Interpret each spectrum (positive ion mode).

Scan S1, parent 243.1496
243.1494 <25> [C15H19N2O+ (precursor)]
202.1077 <6>
197.1285 <9>
193.1385 <13>
123.0918 <30> [C7H11N2+]
121.0649 <100> [C8H9O+]
102.0915 <9> [C5H12NO+]
93.0702 <4> [C7H9+]
86.0968 <4> [C5H12N+]
ID: Likely formula C15H18N2O ([M+H]+, ion C15H19N2O+). Confidence 0.71. Observed at 4.8 min.

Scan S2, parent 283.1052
283.1062 <100> [C14H16N2NaO3+ (precursor)]
225.0727 <10>
169.0470 <23>
156.0422 <34> [C8H7NNaO+]
ID: Tentative composition C14H16N2NaO3+. Confidence 0.78. Observed at 5.1 min.

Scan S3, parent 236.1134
218.0814 <13>
190.0866 <25>
176.0712 <8>
162.0552 <16>
159.0654 <100> [C7H11O4+ (C2H7NO2 lost)]
ID: Tentatively triacetin, CC(=O)OCC(COC(C)=O)OC(C)=O (C9H14O6, [M+NH4]+). Confidence 0.60. Observed at 5.1 min.
Candidates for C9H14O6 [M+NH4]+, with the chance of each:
  triacetin, CC(=O)OCC(COC(C)=O)OC(C)=O (0.60)
  not listed (0.40)

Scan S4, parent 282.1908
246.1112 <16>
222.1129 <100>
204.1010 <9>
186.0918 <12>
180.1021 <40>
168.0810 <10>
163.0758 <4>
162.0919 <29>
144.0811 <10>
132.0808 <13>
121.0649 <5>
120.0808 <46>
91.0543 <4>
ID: Tentative composition C12H28NO6+. Another ion of the same compound would help confirm this. Some main peaks are unassigned, so the spectrum may be mixed. Observed at 5.0 min.

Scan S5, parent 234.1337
234.1336 <18> [C10H20NO5+ (precursor)]
216.1234 <14> [C10H18NO4+ (H2O lost)]
216.0659 <17>
204.0658 <34>
202.1078 <10> [C9H16NO4+ (CH4O lost)]
198.1124 <5> [C10H16NO3+ (2 H2O lost)]
188.0709 <9>
186.0548 <6>
184.0970 <10> [C9H14NO3+ (CH6O2 lost)]
124.0758 <5> [C7H10NO+]
104.0707 <100> [C4H10NO2+]
88.0395 <7> [C3H6NO2+]
87.0442 <5> [C4H7O2+]
85.0652 <6> [C5H9O+]
ID: Tentatively Methyl pantothenate, COC(=O)CCNC(=O)C(O)C(C)(C)CO (C10H19NO5, [M+H]+). Likely class: Carboxylic acids and derivatives. Confidence 0.61. Observed at 5.0 min.
Candidates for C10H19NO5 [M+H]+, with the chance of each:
  Methyl pantothenate, COC(=O)CCNC(=O)C(O)C(C)(C)CO (0.61)
  not listed (0.39)

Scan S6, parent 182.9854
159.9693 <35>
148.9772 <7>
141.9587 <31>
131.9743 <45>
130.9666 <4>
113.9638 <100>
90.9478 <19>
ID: Likely inorganic or metal-containing ion. Confidence 0.80. Observed at 5.0 min.

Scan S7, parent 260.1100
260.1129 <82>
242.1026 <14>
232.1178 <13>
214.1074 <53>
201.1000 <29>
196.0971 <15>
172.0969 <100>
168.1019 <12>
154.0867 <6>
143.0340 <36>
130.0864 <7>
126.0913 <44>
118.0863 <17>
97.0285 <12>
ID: By mass alone: 130.0864 C6H12NO2+, 118.0863 C5H12NO2+. Observed at 4.9 min.

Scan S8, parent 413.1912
413.1906 <100> [C17H30N2NaO8+ (precursor)]
395.1847 <2>
377.1703 <17>
316.1367 <12> [C12H23NNaO7+ (C5H7NO lost)]
293.1482 <14>
270.1300 <12> [C11H21NNaO5+]
251.1359 <23> [C11H20N2NaO3+]
236.1265 <2> [C11H19NNaO3+]
234.1110 <2> [C11H17NNaO3+]
230.1394 <3> [C11H20NO4+]
196.0947 <12> [C8H15NNaO3+]
154.0843 <3> [C6H13NNaO2+]
143.0317 <2> [C4H8NaO4+]
138.0527 <10> [C5H9NNaO2+]
ID: Tentative composition C17H30N2NaO8+. Confidence 0.56. Observed at 4.7 min.

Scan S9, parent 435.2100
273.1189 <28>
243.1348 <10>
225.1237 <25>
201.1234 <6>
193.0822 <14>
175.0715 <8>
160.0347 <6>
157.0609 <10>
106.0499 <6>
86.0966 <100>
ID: Tentative formulas, best first: C17H31N4O9+, score 0.09. By mass alone: 157.0609 C6H9N2O3+, 106.0499 C3H8NO3+, 86.0966 C5H12N+. Often a marker: 86.0966 (leucine or isoleucine immonium); isomers are possible. Observed at 4.6 min.

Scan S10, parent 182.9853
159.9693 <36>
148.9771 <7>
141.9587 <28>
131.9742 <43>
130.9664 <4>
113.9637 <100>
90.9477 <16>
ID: Reads as iron adduct ion (FeC5H7N2O2+). Confidence 0.91. Observed at 4.6 min.

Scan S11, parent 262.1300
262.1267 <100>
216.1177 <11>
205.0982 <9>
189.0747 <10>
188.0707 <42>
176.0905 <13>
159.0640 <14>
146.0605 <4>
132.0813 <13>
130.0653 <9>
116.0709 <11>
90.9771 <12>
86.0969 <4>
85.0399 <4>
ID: Neutral losses: C6H10O4 to 116.0709. By mass alone: 132.0813 C9H10N+, 130.0653 C9H8N+, 116.0709 C5H10NO2+, 86.0969 C5H12N+, 85.0399 C3H5N2O+. Often a marker: 130.0653 (indole methylene); isomers are possible. Observed at 5.0 min.

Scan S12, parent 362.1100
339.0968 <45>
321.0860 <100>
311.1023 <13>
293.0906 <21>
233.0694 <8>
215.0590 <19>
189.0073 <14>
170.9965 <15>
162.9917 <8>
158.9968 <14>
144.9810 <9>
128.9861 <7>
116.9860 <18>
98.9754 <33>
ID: Likely metal adduct ion. Confidence 0.66. Observed at 5.0 min.

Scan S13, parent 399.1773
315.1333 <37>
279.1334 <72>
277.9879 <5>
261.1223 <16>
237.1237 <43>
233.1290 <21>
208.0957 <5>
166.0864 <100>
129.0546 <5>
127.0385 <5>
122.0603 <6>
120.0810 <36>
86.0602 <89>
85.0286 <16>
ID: Tentative formulas, best first: C18H27N2O8+, score 0.30; C19H31N2O3S2+, score 0.09. Neutral losses: C6H10O5 to 237.1237. By mass alone: 129.0546 C6H9O3+, 122.0603 C7H8NO+, 120.0810 C8H10N+, 86.0602 C4H8NO+, 85.0286 C4H5O2+. Often a marker: 120.0810 (phenylalanine immonium); isomers are possible. Observed at 5.0 min.

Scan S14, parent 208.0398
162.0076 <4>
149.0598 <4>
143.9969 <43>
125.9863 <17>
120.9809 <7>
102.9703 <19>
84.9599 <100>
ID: Reads as calcium adduct ion (CaC7H10N3O2+). Confidence 0.80. Observed at 4.8 min.

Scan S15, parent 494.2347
440.2039 <28> [C20H30N3O8+ (3 H2O lost)]
422.1930 <30> [C20H28N3O7+ (H8O4 lost)]
410.1923 <100> [C19H28N3O7+ (CH8O4 lost)]
323.1239 <7>
311.1236 <28>
305.1134 <30>
293.1131 <38>
265.1176 <35> [C13H17N2O4+]
221.1290 <8> [C12H17N2O2+]
216.1231 <30> [C10H18NO4+]
182.1181 <7> [C10H16NO2+]
180.1017 <18> [C10H14NO2+]
150.0916 <22> [C9H12NO+]
118.0862 <8> [C5H12NO2+]
ID: Tentative composition C20H36N3O11+. This scan alone may not settle the call. Confidence 0.69. Observed at 4.8 min.

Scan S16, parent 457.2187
439.2071 <10> [C21H31N2O8+ (H2O lost)]
421.1964 <29> [C21H29N2O7+ (2 H2O lost)]
403.1873 <19> [C21H27N2O6+ (3 H2O lost)]
373.1762 <100> [C20H25N2O5+ (CH8O4 lost)]
295.1645 <12> [C15H23N2O4+]
260.0916 <16>
230.1389 <19> [C11H20NO4+]
212.1298 <7>
196.1335 <10> [C11H18NO2+]
194.1174 <6> [C11H16NO2+]
164.1073 <33> [C10H14NO+]
136.0758 <12> [C8H10NO+]
96.0445 <15> [C5H6NO+]
86.0966 <24> [C5H12N+]
ID: Likely formula C21H32N2O9 ([M+H]+, ion C21H33N2O9+). Likely class: Carboxylic acids and derivatives. Confidence 0.81. Observed at 4.7 min.

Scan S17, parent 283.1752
283.1751 <13> [C12H27O7+ (precursor)]
177.1126 <14> [C8H17O4+ from *CCOCCOCCOCCO]
170.0430 <4>
133.0859 <49> [C6H13O3+ from *CCOCCOCCO]
89.0598 <100> [C4H9O2+ from *CCOCCO]
ID: [M+H]+ of C12H26O7, probably Hexaethylene glycol, OCCOCCOCCOCCOCCOCCO. Likely class: Organooxygen compounds. Confidence 0.83. Observed at 5.2 min.
Candidates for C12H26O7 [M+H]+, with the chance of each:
  Hexaethylene glycol, OCCOCCOCCOCCOCCOCCO (0.83)
  not listed (0.17)

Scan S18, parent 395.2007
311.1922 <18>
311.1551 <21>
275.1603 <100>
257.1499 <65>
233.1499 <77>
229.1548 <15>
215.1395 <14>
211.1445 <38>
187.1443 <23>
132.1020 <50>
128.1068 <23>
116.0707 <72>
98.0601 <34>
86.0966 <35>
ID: By mass alone: 132.1020 C6H14NO2+, 116.0707 C5H10NO2+, 98.0601 C5H8NO+, 86.0966 C5H12N+. Often a marker: 86.0966 (leucine or isoleucine immonium); isomers are possible. Observed at 4.6 min.

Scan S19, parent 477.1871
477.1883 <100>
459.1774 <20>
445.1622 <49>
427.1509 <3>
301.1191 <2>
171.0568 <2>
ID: Tentative formulas, best first: C23H29N2O9+, score 0.83; C21H34O10P+, score 0.12. Top candidate: [M+H]+ of C23H28N2O9. If C23H29N2O9+: fragments: 459.1774 C23H27N2O8+, 445.1622 C22H25N2O8+, 427.1509 C22H23N2O7+, 301.1191 C16H17N2O4+. Neutral losses: H2O to 459.1774, CH4O to 445.1622. Observed at 5.0 min.

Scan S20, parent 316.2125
316.2119 <100> [C16H30NO5+ (precursor)]
216.1234 <80> [C10H18NO4+]
176.0918 <19> [C7H14NO4+]
171.1489 <4>
159.0654 <25> [C7H11O4+]
115.0391 <4> [C5H7O3+]
102.0914 <5> [C5H12NO+]
99.0443 <4> [C5H7O2+]
85.0650 <5> [C5H9O+]
84.0808 <6> [C5H10N+]
ID: Tentatively COC(=O)CCC(=O)OCCN1C(C)(C)CC(O)CC1(C)C (C16H29NO5, [M+H]+). Confidence 0.65. Observed at 5.0 min.
Candidates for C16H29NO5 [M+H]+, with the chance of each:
  COC(=O)CCC(=O)OCCN1C(C)(C)CC(O)CC1(C)C (0.65)
  C=C(CC(=O)OC)OOCCN1C(C)(C)CC(O)CC1(C)C (0.06)
  COC(=O)CCC(=O)OCCN1C(C)(C)CCC(O)C1(C)C (0.03)
  not listed (0.26)

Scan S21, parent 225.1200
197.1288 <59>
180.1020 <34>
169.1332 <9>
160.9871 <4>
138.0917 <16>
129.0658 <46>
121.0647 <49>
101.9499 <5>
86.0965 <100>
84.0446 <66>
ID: By mass alone: 129.0658 C5H9N2O2+, 86.0965 C5H12N+, 84.0446 C4H6NO+. Often a marker: 86.0965 (leucine or isoleucine immonium), 84.0446 (glutamate or glutamine fragment); isomers are possible. Observed at 5.2 min.

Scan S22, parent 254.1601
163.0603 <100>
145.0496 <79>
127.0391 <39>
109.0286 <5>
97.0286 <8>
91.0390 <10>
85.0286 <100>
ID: Likely formula C10H20O6 ([M+NH4]+, ion C10H24NO6+). Some main peaks are unassigned, so the spectrum may be mixed. Observed at 5.0 min.

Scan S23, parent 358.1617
261.2073 <4>
241.0818 <6> [C10H13N2O5+]
225.1238 <4> [C11H17N2O3+]
213.0869 <5> [C9H13N2O4+]
197.1285 <100> [C10H17N2O2+]
195.0766 <15> [C9H11N2O3+]
144.0807 <33> [C10H10N+]
134.0448 <100> [C4H8NO4+]
129.0658 <38> [C5H9N2O2+]
118.0862 <45> [C5H12NO2+]
116.0342 <26> [C4H6NO3+]
88.0393 <33> [C3H6NO2+]
86.0965 <41> [C5H12N+]
84.0446 <45> [C4H6NO+]
ID: Likely formula C15H23N3O7 ([M+H]+, ion C15H24N3O7+). Confidence 0.90. Observed at 4.8 min.
Candidates, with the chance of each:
  CC(C)CC(NC(=O)C1CCC(=O)N1)C(=O)NC(CC(=O)O)C(=O)O as [M+H]+ (in silico) (0.16)
  Glu-Leu-Asp, CC(C)CC(NC(=O)C(N)CCC(=O)O)C(=O)NC(CC(=O)O)C(=O)O as [M+H-H2O]+ (0.04)
  not listed (0.80)

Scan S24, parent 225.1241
225.1239 <88> [C11H17N2O3+ (precursor)]
197.1284 <39> [C10H17N2O2+ (CO lost)]
179.1182 <13> [C10H15N2O+ (CH2O2 lost)]
179.0896 <10>
161.1075 <100> [C10H13N2+ (CH2O2 + H2O lost)]
156.9750 <5>
137.0794 <21>
136.0760 <9> [C8H10NO+ (C3H7NO2 lost)]
134.0964 <83> [C9H12N+ (C2H5NO3 lost)]
113.9636 <4>
100.0758 <34> [C5H10NO+]
84.0810 <13> [C5H10N+]
ID: Likely formula C11H16N2O3 ([M+H]+, ion C11H17N2O3+). Likely class: Carboxylic acids and derivatives. Confidence 0.86. Observed at 4.6 min.
Candidates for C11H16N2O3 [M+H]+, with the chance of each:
  2-amino-6-(2-formylpyrrol-1-yl)hexanoic acid, NC(CCCCn1cccc1C=O)C(=O)O (0.52)
  not listed (0.48)

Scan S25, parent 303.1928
285.1807 <32> [C14H25N2O4+ (H2O lost)]
271.1655 <72> [C13H23N2O4+ (CH4O lost)]
172.0962 <4> [C8H14NO3+]
144.1020 <4> [C7H14NO2+]
142.1228 <82> [C8H16NO+]
128.1070 <100> [C7H14NO+]
126.0915 <43> [C7H12NO+]
116.0708 <32> [C5H10NO2+]
112.0758 <47> [C6H10NO+]
105.0701 <23> [C8H9+]
84.0810 <7> [C5H10N+]
ID: Likely formula C14H26N2O5 ([M+H]+, ion C14H27N2O5+). Confidence 0.73. Observed at 5.0 min.

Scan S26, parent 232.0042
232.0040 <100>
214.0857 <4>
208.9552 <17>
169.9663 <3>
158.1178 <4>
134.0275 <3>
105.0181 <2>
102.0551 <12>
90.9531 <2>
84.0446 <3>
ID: Neutral losses: H3PO4 to 134.0275. By mass alone: 84.0446 C4H6NO+. Often a marker: 84.0446 (glutamate or glutamine fragment); isomers are possible. Observed at 4.9 min.

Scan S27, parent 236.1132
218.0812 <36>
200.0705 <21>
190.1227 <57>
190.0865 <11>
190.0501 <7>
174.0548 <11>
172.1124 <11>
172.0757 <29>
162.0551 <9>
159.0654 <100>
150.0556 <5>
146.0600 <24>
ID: Tentative composition C9H18NO6+. Observed at 4.7 min.

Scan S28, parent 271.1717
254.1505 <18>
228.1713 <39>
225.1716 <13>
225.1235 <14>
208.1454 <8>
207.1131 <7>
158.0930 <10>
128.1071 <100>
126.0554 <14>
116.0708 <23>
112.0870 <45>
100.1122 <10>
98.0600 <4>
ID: By mass alone: 112.0870 C5H10N3+. Observed at 5.0 min.

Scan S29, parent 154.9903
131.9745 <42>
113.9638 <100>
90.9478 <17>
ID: Likely inorganic or metal-containing ion. Confidence 0.80. Observed at 5.2 min.

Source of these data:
MS platform: Q-Exactive
Preparation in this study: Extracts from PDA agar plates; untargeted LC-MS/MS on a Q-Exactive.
Run details: run type: medium control; medium: PDA agar
Study: Fusarium - Serratia Interaction
Keywords: Fusarium, Serratia, Microbial Interaction, Non-targted Metabolomics
MassIVE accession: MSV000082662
